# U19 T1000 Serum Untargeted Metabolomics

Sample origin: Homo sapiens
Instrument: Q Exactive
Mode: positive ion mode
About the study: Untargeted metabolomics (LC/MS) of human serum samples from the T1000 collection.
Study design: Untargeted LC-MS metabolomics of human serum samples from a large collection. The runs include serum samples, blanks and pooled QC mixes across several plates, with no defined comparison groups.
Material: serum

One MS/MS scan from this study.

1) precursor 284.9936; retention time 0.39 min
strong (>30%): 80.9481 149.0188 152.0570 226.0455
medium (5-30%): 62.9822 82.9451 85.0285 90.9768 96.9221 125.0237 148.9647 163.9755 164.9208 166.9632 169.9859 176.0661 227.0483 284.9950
No confident match or formula.
